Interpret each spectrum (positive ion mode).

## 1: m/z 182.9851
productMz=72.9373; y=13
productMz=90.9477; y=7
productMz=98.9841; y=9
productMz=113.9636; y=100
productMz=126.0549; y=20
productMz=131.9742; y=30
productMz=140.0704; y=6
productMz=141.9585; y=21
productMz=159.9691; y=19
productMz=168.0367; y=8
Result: Likely inorganic or metal-containing ion. (p = 0.80). It comes off at 2.7 min.

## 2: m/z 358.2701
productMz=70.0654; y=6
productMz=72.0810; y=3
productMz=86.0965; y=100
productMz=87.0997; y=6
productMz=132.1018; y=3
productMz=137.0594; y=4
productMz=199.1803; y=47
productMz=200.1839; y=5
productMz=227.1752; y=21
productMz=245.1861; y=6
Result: Ion C18H36N3O4+, likely [M+H]+ of C18H35N3O4; structure open. (p = 0.98). It comes off at 2.7 min.
Annotated peaks: m/z 70.0654 C4H8N+; m/z 86.0965 C5H12N+; m/z 137.0594 C8H9O2+; m/z 199.1803 C11H23N2O+; m/z 227.1752 C12H23N2O2+; m/z 245.1861 C12H25N2O3+
Chance of each structure for C18H35N3O4 [M+H]+: Leu-leu-leu, CC(C)CC(N)C(=O)NC(CC(C)C)C(=O)NC(CC(C)C)C(=O)O 15%; Ile-Ile-Ile, CCC(C)C(N)C(=O)NC(C(=O)NC(C(=O)O)C(C)CC)C(C)CC 4%; something else 81%

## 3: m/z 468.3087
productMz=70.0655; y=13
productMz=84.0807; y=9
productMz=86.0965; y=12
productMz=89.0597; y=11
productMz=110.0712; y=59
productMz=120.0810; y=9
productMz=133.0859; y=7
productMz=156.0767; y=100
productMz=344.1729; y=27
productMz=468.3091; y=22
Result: Tentative composition C24H42N3O6+. This scan alone may not settle the call. (p = 0.63). It comes off at 2.9 min.
Annotated peaks: m/z 70.0655 C4H8N+; m/z 84.0807 C5H10N+; m/z 86.0965 C5H12N+; m/z 110.0712 C5H8N3+; m/z 120.0810 C8H10N+; m/z 156.0767 C6H10N3O2+; m/z 468.3091 C24H42N3O6+ precursor

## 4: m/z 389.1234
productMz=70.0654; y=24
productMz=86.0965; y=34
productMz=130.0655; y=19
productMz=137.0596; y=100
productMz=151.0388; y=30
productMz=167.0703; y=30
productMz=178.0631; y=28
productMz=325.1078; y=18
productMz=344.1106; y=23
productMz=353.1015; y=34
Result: Neutral losses: 2 H2O to 353.1015, CH2O2 + H2O to 325.1078. Small ions: 130.0655 C9H8N+, 86.0965 C5H12N+, 70.0654 C4H8N+. Often a marker: 130.0655 (indole methylene), 86.0965 (leucine or isoleucine immonium), 70.0654 (proline immonium); isomers are possible. Candidate ion formulas, none certain: C21H17N4O4+ 0.13. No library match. It comes off at 3.0 min.

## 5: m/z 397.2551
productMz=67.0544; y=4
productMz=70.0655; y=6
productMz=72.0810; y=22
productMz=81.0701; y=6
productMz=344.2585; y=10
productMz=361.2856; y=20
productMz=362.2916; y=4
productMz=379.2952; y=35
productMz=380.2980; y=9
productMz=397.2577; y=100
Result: Small ions: 81.0701 C6H9+, 72.0810 C4H10N+, 70.0655 C4H8N+, 67.0544 C5H7+. Often a marker: 70.0655 (proline immonium); isomers are possible. No confident formula. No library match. It comes off at 3.0 min.

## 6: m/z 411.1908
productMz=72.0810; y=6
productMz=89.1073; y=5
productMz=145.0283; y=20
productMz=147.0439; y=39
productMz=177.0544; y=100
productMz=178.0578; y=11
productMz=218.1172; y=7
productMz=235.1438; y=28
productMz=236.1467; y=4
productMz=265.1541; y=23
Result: Likely COc1cc(C=CC(=O)NCCCCNC(=O)C=Cc2ccc(O)cc2)ccc1O (C23H26N2O5, [M+H]+). Likely class: Cinnamic acids and derivatives. (p = 0.71). It comes off at 3.0 min.
Annotated peaks: m/z 72.0810 C4H10N+; m/z 89.1073 C4H13N2+; m/z 145.0283 C9H5O2+; m/z 147.0439 C9H7O2+ coumaroyl acylium; m/z 177.0544 C10H9O3+ feruloyl acylium; m/z 218.1172 C13H16NO2+ from *CCCCNC(=O)C=Cc1ccc(O)cc1; m/z 235.1438 C13H19N2O2+ from *NCCCCNC(=O)C=Cc1ccc(O)cc1; m/z 265.1541 C14H21N2O3+
Chance of each structure for C23H26N2O5 [M+H]+: COc1cc(C=CC(=O)NCCCCNC(=O)C=Cc2ccc(O)cc2)ccc1O 71%; Coumaroyl feruloylputrescine, COc1cc(C=CC(=O)N(CCCCN)C(=O)C=Cc2ccc(O)cc2)ccc1O 4%; something else 25%

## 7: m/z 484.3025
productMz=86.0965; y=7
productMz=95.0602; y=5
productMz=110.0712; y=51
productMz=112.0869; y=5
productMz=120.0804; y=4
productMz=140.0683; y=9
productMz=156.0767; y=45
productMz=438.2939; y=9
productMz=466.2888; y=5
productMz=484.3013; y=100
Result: Ion C24H42N3O7+, likely [M+H]+ of C24H41N3O7; structure open. Likely class: Carboxylic acids and derivatives. This scan alone may not settle the call. (p = 0.74). It comes off at 3.0 min.
Annotated peaks: m/z 86.0965 C5H12N+; m/z 95.0602 C5H7N2+; m/z 110.0712 C5H8N3+; m/z 112.0869 C5H10N3+; m/z 120.0804 C8H10N+; m/z 156.0767 C6H10N3O2+; m/z 438.2939 C23H40N3O5+ (loss of CH2O2); m/z 466.2888 C24H40N3O6+ (loss of H2O); m/z 484.3013 C24H42N3O7+ precursor

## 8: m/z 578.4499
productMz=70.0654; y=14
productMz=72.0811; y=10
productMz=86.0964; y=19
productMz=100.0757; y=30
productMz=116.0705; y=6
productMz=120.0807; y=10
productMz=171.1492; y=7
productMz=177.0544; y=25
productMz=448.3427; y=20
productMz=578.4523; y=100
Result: Ion C33H60N3O5+, likely [M+H]+ of C33H59N3O5; structure open. (p = 0.76). It comes off at 3.1 min.
Annotated peaks: m/z 70.0654 C4H8N+; m/z 72.0811 C4H10N+; m/z 86.0964 C5H12N+; m/z 100.0757 C5H10NO+; m/z 116.0705 C5H10NO2+; m/z 120.0807 C8H10N+; m/z 171.1492 C9H19N2O+; m/z 177.0544 C10H9O3+; m/z 448.3427 C27H46NO4+; m/z 578.4523 C33H60N3O5+ precursor
Chance of each structure for C33H59N3O5 [M+H]+: CC(=O)NCCCCNCCCNC(=O)CCC(C)C1CCC2C3C(O)C(O)C4CC(O)CCC4(C)C3CCC12C 41%; CC(=O)NCCCNCCCCNC(=O)CCC(C)C1CCC2C3C(O)CC4CC(O)CCC4(C)C3CC(O)C12C (in silico) 4%; N-acetyl-spermidine-CA, CC(=O)NCCCCNCCCNC(=O)CCC(C)C1CCC2C3C(O)CC4CC(O)CCC4(C)C3CC(O)C12C 4%; something else 51%

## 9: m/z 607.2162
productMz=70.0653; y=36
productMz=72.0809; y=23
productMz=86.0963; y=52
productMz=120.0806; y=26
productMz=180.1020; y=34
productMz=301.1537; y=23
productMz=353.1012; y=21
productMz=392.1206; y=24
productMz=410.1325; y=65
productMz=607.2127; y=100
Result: Small ions: 120.0806 C8H10N+, 86.0963 C5H12N+, 72.0809 C4H10N+, 70.0653 C4H8N+. Often a marker: 120.0806 (phenylalanine immonium), 86.0963 (leucine or isoleucine immonium), 70.0653 (proline immonium); isomers are possible. No confident formula. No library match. It comes off at 3.3 min.

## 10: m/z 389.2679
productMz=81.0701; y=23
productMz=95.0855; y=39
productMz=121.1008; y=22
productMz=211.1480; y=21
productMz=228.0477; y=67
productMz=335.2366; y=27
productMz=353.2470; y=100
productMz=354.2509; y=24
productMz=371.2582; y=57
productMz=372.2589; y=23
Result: Likely CC(CCC(=O)O)C1CCC2C3C(O)C(O)C4CC(O)CCC4(C)C3CC(O)C12C or a close isomer (C24H40O6, [M+H-2H2O]+). Likely class: Steroids and steroid derivatives. (p = 0.79). It comes off at 3.5 min.
Annotated peaks: m/z 81.0701 C6H9+; m/z 95.0855 C7H11+; m/z 121.1008 C9H13+; m/z 211.1480 C16H19+; m/z 335.2366 C24H31O+ (loss of 3 H2O); m/z 353.2470 C24H33O2+ (loss of 2 H2O); m/z 371.2582 C24H35O3+ (loss of H2O)
Chance of each structure: 3beta,7alpha,12alpha-Trihydroxychol-5-en-24-oic Acid, CC(CCC(=O)O)C1CCC2C3C(O)C=C4CC(O)CCC4(C)C3CC(O)C12C as [M+H-H2O]+ 11%; CC(CCC(=O)O)C1CCC2C3C(O)C(O)C4CC(O)CCC4(C)C3CC(O)C12C as [M+H-2H2O]+ 5%; CC(CCC(=O)O)C1CCC2C3C(=O)C(O)C4CC(O)CCC4(C)C3CCC12C as [M+H-H2O]+ 4%; something else 80%

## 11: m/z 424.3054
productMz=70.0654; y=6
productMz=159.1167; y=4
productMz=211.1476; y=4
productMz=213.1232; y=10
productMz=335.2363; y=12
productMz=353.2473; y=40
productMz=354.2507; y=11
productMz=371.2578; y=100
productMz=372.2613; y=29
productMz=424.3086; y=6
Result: Likely 3-Dehydrocholic acid, CC(CCC(=O)O)C1CCC2C3C(O)CC4CC(=O)CCC4(C)C3CC(O)C12C or a close isomer (C24H38O5, [M+NH4]+). (p = 0.87). It comes off at 3.7 min.
Annotated peaks: m/z 335.2363 C24H31O+ (loss of H11NO4); m/z 353.2473 C24H33O2+ (loss of H9NO3); m/z 371.2578 C24H35O3+ (loss of 2 H2O + NH3); m/z 424.3086 C24H42NO5+ precursor
Chance of each structure for C24H38O5 [M+NH4]+: 3-Dehydrocholic acid, CC(CCC(=O)O)C1CCC2C3C(O)CC4CC(=O)CCC4(C)C3CC(O)C12C 39%; something else 61%

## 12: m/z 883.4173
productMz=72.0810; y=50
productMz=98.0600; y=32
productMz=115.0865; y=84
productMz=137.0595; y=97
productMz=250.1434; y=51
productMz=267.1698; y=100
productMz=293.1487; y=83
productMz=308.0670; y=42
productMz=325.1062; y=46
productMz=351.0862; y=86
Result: Small ions: 115.0865 C5H11N2O+, 72.0810 C4H10N+. No confident formula. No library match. It comes off at 3.7 min.

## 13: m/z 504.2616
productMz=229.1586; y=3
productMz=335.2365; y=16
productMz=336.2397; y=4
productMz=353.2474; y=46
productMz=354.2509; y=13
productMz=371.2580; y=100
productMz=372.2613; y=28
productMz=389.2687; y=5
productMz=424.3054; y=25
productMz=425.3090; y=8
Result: Tentative composition C24H42NO8S+. It comes off at 3.7 min.

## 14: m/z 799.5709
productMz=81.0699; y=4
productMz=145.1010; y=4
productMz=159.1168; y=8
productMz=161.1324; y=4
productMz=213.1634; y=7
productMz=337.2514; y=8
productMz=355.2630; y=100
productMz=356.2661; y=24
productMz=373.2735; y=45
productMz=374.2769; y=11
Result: Tentative composition C48H79O9+. This ion alone may not settle the call. (p = 0.67). It comes off at 3.9 min.
Annotated peaks: m/z 81.0699 C6H9+; m/z 145.1010 C11H13+; m/z 159.1168 C12H15+; m/z 161.1324 C12H17+; m/z 213.1634 C16H21+; m/z 337.2514 C24H33O+; m/z 355.2630 C24H35O2+; m/z 373.2735 C24H37O3+

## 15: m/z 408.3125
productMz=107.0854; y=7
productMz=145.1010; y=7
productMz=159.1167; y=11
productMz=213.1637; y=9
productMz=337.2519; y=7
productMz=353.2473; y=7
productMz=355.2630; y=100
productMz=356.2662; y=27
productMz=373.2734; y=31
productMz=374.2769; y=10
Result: Tentatively 7alpha-hydroxy-3-oxo-5beta-cholan-24-oate, CC(CCC(=O)O)C1CCC2C3C(O)CC4CC(=O)CCC4(C)C3CCC12C or a related isomer (C24H38O4, [M+NH4]+). (p = 0.68). It comes off at 3.9 min.
Annotated peaks: m/z 107.0854 C8H11+; m/z 145.1010 C11H13+; m/z 159.1167 C12H15+; m/z 213.1637 C16H21+; m/z 337.2519 C24H33O+ (loss of H9NO3); m/z 355.2630 C24H35O2+ (loss of 2 H2O + NH3); m/z 373.2734 C24H37O3+ (loss of H2O + NH3)
Chance of each structure for C24H38O4 [M+NH4]+: Apocholic acid, CC(CCC(=O)O)C1CCC2=C3CCC4CC(O)CCC4(C)C3CC(O)C21C 30%; 7alpha-hydroxy-3-oxo-5beta-cholan-24-oate, CC(CCC(=O)O)C1CCC2C3C(O)CC4CC(=O)CCC4(C)C3CCC12C 12%; something else 58%

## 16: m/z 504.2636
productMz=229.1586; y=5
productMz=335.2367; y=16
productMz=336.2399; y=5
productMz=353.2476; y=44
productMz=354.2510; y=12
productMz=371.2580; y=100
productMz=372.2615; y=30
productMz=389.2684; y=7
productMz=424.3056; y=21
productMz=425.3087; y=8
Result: Tentative composition C24H42NO8S+. It comes off at 3.9 min.

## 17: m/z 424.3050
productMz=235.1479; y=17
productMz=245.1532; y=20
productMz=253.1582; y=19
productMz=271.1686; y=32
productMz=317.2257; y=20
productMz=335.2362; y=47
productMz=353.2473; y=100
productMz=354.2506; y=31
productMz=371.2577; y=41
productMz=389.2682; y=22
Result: Tentatively 7-Ketodeoxycholic acid, CC(CCC(=O)O)C1CCC2C3C(=O)CC4CC(O)CCC4(C)C3CC(O)C12C (C24H38O5, [M+NH4]+). (p = 0.67). It comes off at 4.0 min.
Annotated peaks: m/z 335.2362 C24H31O+ (loss of H11NO4); m/z 353.2473 C24H33O2+ (loss of H9NO3); m/z 371.2577 C24H35O3+ (loss of 2 H2O + NH3); m/z 389.2682 C24H37O4+ (loss of H2O + NH3)
Chance of each structure for C24H38O5 [M+NH4]+: 7-Ketodeoxycholic acid, CC(CCC(=O)O)C1CCC2C3C(=O)CC4CC(O)CCC4(C)C3CC(O)C12C 67%; something else 33%

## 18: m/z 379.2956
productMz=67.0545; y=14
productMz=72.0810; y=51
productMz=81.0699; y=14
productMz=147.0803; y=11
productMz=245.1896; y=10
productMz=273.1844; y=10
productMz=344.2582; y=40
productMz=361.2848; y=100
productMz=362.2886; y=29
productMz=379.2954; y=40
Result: Ion C22H39N2O3+, likely [M+H]+ of C22H38N2O3; structure open. (p = 0.89). It comes off at 4.0 min.
Annotated peaks: m/z 67.0545 C5H7+; m/z 72.0810 C4H10N+; m/z 81.0699 C6H9+; m/z 147.0803 C10H11O+; m/z 245.1896 C17H25O+; m/z 344.2582 C22H34NO2+ (loss of H2O + NH3); m/z 361.2848 C22H37N2O2+ (loss of H2O); m/z 379.2954 C22H39N2O3+ precursor

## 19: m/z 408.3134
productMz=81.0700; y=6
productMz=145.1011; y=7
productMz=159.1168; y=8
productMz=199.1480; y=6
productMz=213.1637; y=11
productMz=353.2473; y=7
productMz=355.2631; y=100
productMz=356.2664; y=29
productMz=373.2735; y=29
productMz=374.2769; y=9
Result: Tentatively 7alpha-hydroxy-3-oxo-5beta-cholan-24-oate, CC(CCC(=O)O)C1CCC2C3C(O)CC4CC(=O)CCC4(C)C3CCC12C or a related isomer (C24H38O4, [M+NH4]+). (p = 0.68). It comes off at 4.1 min.
Annotated peaks: m/z 81.0700 C6H9+; m/z 145.1011 C11H13+; m/z 159.1168 C12H15+; m/z 199.1480 C15H19+; m/z 213.1637 C16H21+; m/z 355.2631 C24H35O2+ (loss of 2 H2O + NH3); m/z 373.2735 C24H37O3+ (loss of H2O + NH3)
Chance of each structure for C24H38O4 [M+NH4]+: Apocholic acid, CC(CCC(=O)O)C1CCC2=C3CCC4CC(O)CCC4(C)C3CC(O)C21C 30%; 7alpha-hydroxy-3-oxo-5beta-cholan-24-oate, CC(CCC(=O)O)C1CCC2C3C(O)CC4CC(=O)CCC4(C)C3CCC12C 12%; something else 58%

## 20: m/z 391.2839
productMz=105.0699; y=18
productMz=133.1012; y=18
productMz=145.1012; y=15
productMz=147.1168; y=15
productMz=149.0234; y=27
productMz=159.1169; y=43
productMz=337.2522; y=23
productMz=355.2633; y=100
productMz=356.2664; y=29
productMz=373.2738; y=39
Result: Likely cholic acid, CC(CCC(=O)O)C1CCC2C3C(O)CC4CC(O)CCC4(C)C3CC(O)C12C or a close isomer (C24H40O5, [M+H-H2O]+). (p = 0.73). It comes off at 4.1 min.
Annotated peaks: m/z 105.0699 C8H9+; m/z 133.1012 C10H13+; m/z 145.1012 C11H13+; m/z 147.1168 C11H15+; m/z 149.0234 C8H5O3+; m/z 159.1169 C12H15+; m/z 337.2522 C24H33O+ (loss of 3 H2O); m/z 355.2633 C24H35O2+ (loss of 2 H2O); m/z 373.2738 C24H37O3+ (loss of H2O)
Chance of each structure: cholic acid, CC(CCC(=O)O)C1CCC2C3C(O)CC4CC(O)CCC4(C)C3CC(O)C12C as [M+H-H2O]+ 35%; CC(CCC(=O)O)C1CCC2C3CCC4CC(O)CCC4(C)C34OC4CC12C as [M+H]+ 4%; 3beta-Hydroxy-11-oxo-5beta-cholan-24-oic Acid, CC(CCC(=O)O)C1CCC2C3CCC4CC(O)CCC4(C)C3C(=O)CC12C as [M+H]+ 4%; CC(CCC(=O)O)C1CCC2C3C(O)CC4CC(O)CCC4(C)C3C(O)CC12C as [M+H-H2O]+ 4%; 3alpha,12alpha,15alpha-Trihydroxy-5beta-cholan-24-oic Acid, CC(CCC(=O)O)C1CC(O)C2C3CCC4CC(O)CCC4(C)C3CC(O)C12C as [M+H-H2O]+ 4%; something else 49%

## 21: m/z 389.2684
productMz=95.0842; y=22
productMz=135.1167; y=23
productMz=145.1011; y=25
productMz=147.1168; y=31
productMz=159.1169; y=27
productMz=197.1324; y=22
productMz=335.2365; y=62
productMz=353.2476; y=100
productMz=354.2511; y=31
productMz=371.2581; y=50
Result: Likely CC(CCC(=O)O)C1CCC2C3C(O)C(O)C4CC(O)CCC4(C)C3CC(O)C12C or a close isomer (C24H40O6, [M+H-2H2O]+). Likely class: Steroids and steroid derivatives. (p = 0.80). It comes off at 4.2 min.
Annotated peaks: m/z 135.1167 C10H15+; m/z 145.1011 C11H13+; m/z 147.1168 C11H15+; m/z 159.1169 C12H15+; m/z 197.1324 C15H17+; m/z 335.2365 C24H31O+ (loss of 3 H2O); m/z 353.2476 C24H33O2+ (loss of 2 H2O); m/z 371.2581 C24H35O3+ (loss of H2O)
Chance of each structure: 3beta,7alpha,12alpha-Trihydroxychol-5-en-24-oic Acid, CC(CCC(=O)O)C1CCC2C3C(O)C=C4CC(O)CCC4(C)C3CC(O)C12C as [M+H-H2O]+ 11%; CC(CCC(=O)O)C1CCC2C3C(O)C(O)C4CC(O)CCC4(C)C3CC(O)C12C as [M+H-2H2O]+ 5%; CC(CCC(=O)O)C1CCC2C3C(=O)C(O)C4CC(O)CCC4(C)C3CCC12C as [M+H-H2O]+ 4%; something else 80%

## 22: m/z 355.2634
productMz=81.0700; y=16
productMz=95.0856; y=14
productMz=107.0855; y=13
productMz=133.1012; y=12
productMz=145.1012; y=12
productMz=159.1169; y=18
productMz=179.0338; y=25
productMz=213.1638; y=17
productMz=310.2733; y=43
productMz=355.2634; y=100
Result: Composition C24H35O2+; not identified further. Possibly formed in the source. (p = 0.94). It comes off at 4.2 min.
Annotated peaks: m/z 81.0700 C6H9+; m/z 95.0856 C7H11+; m/z 107.0855 C8H11+; m/z 133.1012 C10H13+; m/z 145.1012 C11H13+; m/z 159.1169 C12H15+; m/z 213.1638 C16H21+; m/z 355.2634 C24H35O2+ precursor

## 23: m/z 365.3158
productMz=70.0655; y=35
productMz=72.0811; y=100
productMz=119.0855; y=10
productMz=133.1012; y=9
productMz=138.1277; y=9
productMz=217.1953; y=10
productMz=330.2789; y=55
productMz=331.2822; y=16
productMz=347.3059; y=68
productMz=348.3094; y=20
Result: Tentatively the lipid FA 18:3;O amide of putrescine (C22H40N2O2, [M+H]+). (p = 0.81). It comes off at 4.2 min.
Annotated peaks: m/z 70.0655 C4H8N+; m/z 72.0811 C4H10N+; m/z 119.0855 C9H11+; m/z 133.1012 C10H13+; m/z 138.1277 C9H16N+; m/z 217.1953 C16H25+; m/z 330.2789 C22H36NO+ (loss of H2O + NH3); m/z 347.3059 C22H39N2O+ (loss of H2O)

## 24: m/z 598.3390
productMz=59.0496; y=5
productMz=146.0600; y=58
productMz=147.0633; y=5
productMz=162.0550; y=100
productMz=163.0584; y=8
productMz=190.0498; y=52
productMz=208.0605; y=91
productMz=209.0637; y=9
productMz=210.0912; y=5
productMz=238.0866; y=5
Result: Candidate ion formulas, none certain: C31H52NO8S+ 0.17. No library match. It comes off at 4.4 min.

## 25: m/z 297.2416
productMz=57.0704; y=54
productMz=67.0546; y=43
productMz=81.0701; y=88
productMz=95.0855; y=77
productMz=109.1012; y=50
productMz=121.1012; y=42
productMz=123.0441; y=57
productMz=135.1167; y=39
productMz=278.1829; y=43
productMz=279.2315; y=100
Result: Tentatively the lipid FA 18:2;O (C18H32O3, [M+H]+). (p = 0.52). It comes off at 4.4 min.
Annotated peaks: m/z 57.0704 C4H9+; m/z 67.0546 C5H7+; m/z 81.0701 C6H9+; m/z 95.0855 C7H11+; m/z 109.1012 C8H13+; m/z 121.1012 C9H13+; m/z 123.0441 C7H7O2+; m/z 135.1167 C10H15+; m/z 279.2315 C18H31O2+ (loss of H2O)

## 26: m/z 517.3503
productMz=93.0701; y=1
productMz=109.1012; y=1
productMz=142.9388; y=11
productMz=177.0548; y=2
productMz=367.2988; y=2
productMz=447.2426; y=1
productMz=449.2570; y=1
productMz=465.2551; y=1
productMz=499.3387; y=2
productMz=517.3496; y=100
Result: Tentative composition C29H50NaO6+. It comes off at 4.4 min.

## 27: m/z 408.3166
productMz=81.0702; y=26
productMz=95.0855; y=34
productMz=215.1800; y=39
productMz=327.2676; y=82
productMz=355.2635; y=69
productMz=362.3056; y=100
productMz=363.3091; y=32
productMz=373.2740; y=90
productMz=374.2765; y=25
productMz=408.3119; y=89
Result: Small ions: 95.0855 C7H11+, 81.0702 C6H9+. No confident formula. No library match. It comes off at 4.4 min.

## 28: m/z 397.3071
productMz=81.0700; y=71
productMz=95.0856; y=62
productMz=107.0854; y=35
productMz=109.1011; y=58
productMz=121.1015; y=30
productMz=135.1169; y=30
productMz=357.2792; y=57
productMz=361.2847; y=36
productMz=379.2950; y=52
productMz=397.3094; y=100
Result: Neutral losses: 2 H2O to 361.2847. Small ions: 135.1169 C10H15+, 121.1015 C9H13+, 109.1011 C8H13+, 107.0854 C8H11+, 95.0856 C7H11+, 81.0700 C6H9+. Candidate ion formulas, none certain: C22H41N2O4+ 0.11. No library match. It comes off at 4.4 min.

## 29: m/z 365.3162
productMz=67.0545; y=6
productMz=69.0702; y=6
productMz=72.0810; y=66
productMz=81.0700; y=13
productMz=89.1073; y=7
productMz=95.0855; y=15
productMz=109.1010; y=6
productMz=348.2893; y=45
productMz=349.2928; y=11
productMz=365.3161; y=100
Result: Tentatively the lipid FA 18:3;O amide of putrescine (C22H40N2O2, [M+H]+). (p = 0.83). It comes off at 4.5 min.
Annotated peaks: m/z 67.0545 C5H7+; m/z 69.0702 C5H9+; m/z 72.0810 C4H10N+; m/z 81.0700 C6H9+; m/z 89.1073 C4H13N2+; m/z 95.0855 C7H11+; m/z 109.1010 C8H13+; m/z 348.2893 C22H38NO2+ (loss of NH3); m/z 365.3161 C22H41N2O2+ precursor

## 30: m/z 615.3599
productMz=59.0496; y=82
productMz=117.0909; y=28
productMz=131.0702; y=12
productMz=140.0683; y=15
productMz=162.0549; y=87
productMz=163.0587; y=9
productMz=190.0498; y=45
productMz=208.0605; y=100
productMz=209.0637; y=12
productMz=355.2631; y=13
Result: Tentative composition C34H51N2O8+. (p = 0.65). It comes off at 4.6 min.
Annotated peaks: m/z 59.0496 C3H7O+; m/z 117.0909 C6H13O2+; m/z 131.0702 C6H11O3+; m/z 162.0549 C9H8NO2+; m/z 190.0498 C10H8NO3+; m/z 208.0605 C10H10NO4+; m/z 355.2631 C24H35O2+

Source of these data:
Organism: Mus musculus
Acquired on: Q Exactive
Method: C18 UHPLC, Q Exactive, positive mode
Material: feces
Strain: C57BL/6N
Dataset: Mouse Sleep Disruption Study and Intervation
